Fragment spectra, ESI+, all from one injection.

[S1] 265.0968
>50% | 206.084 [C14H10N2+•], 265.096 [C16H13N2O2+ precursor]
10-50% | 167.060 [C11H7N2+ (*c1nccc2c1[nH]c1ccccc12)], 185.071 [C11H9N2O+ loss of C5H4O], 207.090, 219.092 [C15H11N2+ loss of CH2O2], 235.087 [C15H11N2O+ loss of CH2O], 247.086 [C16H11N2O+ loss of H2O], 248.090
<10% | 93.071, 140.047, 205.074, 208.093, 209.106, 218.087, 220.095, 234.076, 236.089
Annotation: [M+H]+ of C16H12N2O2, probably Perlolyrine, OCc1ccc(-c2nccc3c2[nH]c2ccccc23)o1. Confidence 0.74. RT = 3.9 min.
Candidates for C16H12N2O2 [M+H]+, with the chance of each: Perlolyrine, OCc1ccc(-c2nccc3c2[nH]c2ccccc23)o1, p=0.74 | something else, p=0.26

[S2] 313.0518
>50% | 124.086 [C6H10N3+], 131.049 [C9H7O+], 135.044, 142.005 [C6H5ClNO+], 147.043, 204.044
10-50% | 103.054 [C8H7+], 119.049 [C8H7O+], 123.044, 133.028, 144.002, 148.050 [C7H6N3O+], 163.039 [C4H8ClN4O+], 185.059 [C7H10ClN4+], 186.033 [C6H8N3O2S+], 189.972 [C6H5ClNO2S+], 211.098 [C12H11N4+], 313.052 [C12H14ClN4O2S+ precursor]
Annotation: [M+H]+ of C12H13ClN4O2S; a weak lead is Cc1cc(C)nc(NS(=O)(=O)c2ccc(N)c(Cl)c2)n1 or something close to it. Confidence 0.51. RT = 4.2 min.
Candidates for C12H13ClN4O2S [M+H]+, with the chance of each: Cc1cc(C)nc(NS(=O)(=O)c2ccc(N)c(Cl)c2)n1, p=0.42 | Cc1cc(C)nc(NS(=O)(=O)c2ccc(N)cc2Cl)n1, p=0.16 | Cc1cc(NS(=O)(=O)c2ccc(N)c(Cl)c2)nc(C)n1 (in silico), p=0.06 | something else, p=0.36

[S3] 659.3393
>50% | 123.044 [C7H7O2+], 161.060 [C10H9O2+]
10-50% | 143.049 [C10H7O+], 149.059 [C9H9O2+], 173.059 [C11H9O2+], 175.076 [C11H11O2+], 191.070 [C11H11O3+], 221.082 [C13H9N4+], 243.065 [C14H11O4+], 245.113 [C10H17N2O5+], 277.086 [C18H13O3+], 283.097 [C17H15O4+], 295.096 [C18H15O4+], 313.106 [C18H17O5+]
<10% | 124.047, 162.064, 203.070 [C12H11O3+], 489.237 [C29H33N2O5+]
Annotation: [M+H]+ of C32H46N6O9; probably CC(NC(=O)C(N)C(C)C)C(=O)N1CCCC1C(=O)NC(Cc1ccccc1)C(=O)N1CCCC1C(=O)NC(CCC(=O)O)C(=O)O or a near isomer. A better scan would help confirm this. Confidence 0.71. RT = 3.7 min.
Candidates for C32H46N6O9 [M+H]+, with the chance of each: CC(NC(=O)C(N)C(C)C)C(=O)N1CCCC1C(=O)NC(Cc1ccccc1)C(=O)N1CCCC1C(=O)NC(CCC(=O)O)C(=O)O, p=0.71 | something else, p=0.29

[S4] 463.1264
>50% | 463.125 [C18H24N4NaO7S+ precursor]
10-50% | 143.031 [C4H8NaO4+], 343.082
<10% | 124.087 [C6H10N3+], 204.043, 230.139 [C11H20NO4+], 253.976, 321.097, 344.086, 359.042 [C13H12N4NaO5S+], 377.060, 378.061, 441.141
Annotation: Tentatively Cc1cc(C)nc(NS(=O)(=O)c2ccc(NC3OC(CO)C(O)C(O)C3O)cc2)n1 (C18H24N4O7S, [M+Na]+). Class: Benzene and substituted derivatives. This ion alone may not settle the call. Confidence 0.69. RT = 1.1 min

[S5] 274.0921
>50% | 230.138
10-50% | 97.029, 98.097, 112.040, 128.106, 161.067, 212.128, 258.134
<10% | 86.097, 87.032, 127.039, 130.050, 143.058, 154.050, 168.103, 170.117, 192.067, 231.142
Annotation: Composition C11H16NO7+; not identified further. A better scan would help confirm this. Much of the strong signal is not assigned to this ion. RT = 0.4 min

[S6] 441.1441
>50% | 124.087 [C6H10N3+], 204.044, 441.144 [C18H25N4O7S+ precursor]
10-50% | 108.044 [C6H6NO+], 124.039 [C6H6NO2+], 145.049 [C6H9O4+], 156.011 [C6H6NO2S+], 186.033, 286.092 [C12H16NO7+], 318.064 [C12H16NO7S+], 321.102 [C14H17N4O3S+]
<10% | 122.062, 127.039 [C6H7O3+], 153.042 [C7H7NO3+•], 205.045, 238.107 [C12H16NO4+], 270.097 [C12H16NO6+], 279.090 [C12H15N4O2S+]
Annotation: Tentatively Cc1cc(C)nc(NS(=O)(=O)c2ccc(NC3OC(CO)C(O)C(O)C3O)cc2)n1 (C18H24N4O7S, [M+H]+). Confidence 0.63. RT = 1.0 min.
Candidates for C18H24N4O7S [M+H]+, with the chance of each: Cc1cc(C)nc(NS(=O)(=O)c2ccc(NC3OC(CO)C(O)C(O)C3O)cc2)n1, p=0.63 | something else, p=0.37

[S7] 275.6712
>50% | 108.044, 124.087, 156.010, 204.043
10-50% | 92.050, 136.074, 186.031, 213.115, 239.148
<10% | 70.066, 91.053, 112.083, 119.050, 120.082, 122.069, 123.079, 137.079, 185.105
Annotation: No confident match or formula. RT = 3.2 min

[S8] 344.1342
>50% | 148.075 [C9H10NO+], 280.118 [C14H18NO5+ loss of CH2O2 + H2O], 324.144
10-50% | 119.049 [C8H7O+], 123.044 [C7H7O2+], 136.076 [C8H10NO+], 144.065 [C6H10NO3+], 145.064 [C10H9O+], 147.044 [C9H7O2+], 163.075 [C10H11O2+], 165.055 [C9H9O3+], 174.075 [C7H12NO4+], 192.101 [C11H14NO2+], 194.081 [C10H12NO3+], 308.113 [C15H18NO6+ loss of 2 H2O], 325.147, 326.123 [C15H20NO7+ loss of H2O], 342.154
Annotation: Composition C15H22NO8+; not identified further. Confidence 0.98. RT = 0.4 min

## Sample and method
Source given for the study: food metagenome
Acquired on: maXis
Extract: ethanol-water (19:1)
Food source: plant
Method: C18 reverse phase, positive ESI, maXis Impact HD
Material: Pitaya dried
Dataset: GFOP - Food - Italy - Italy plate2
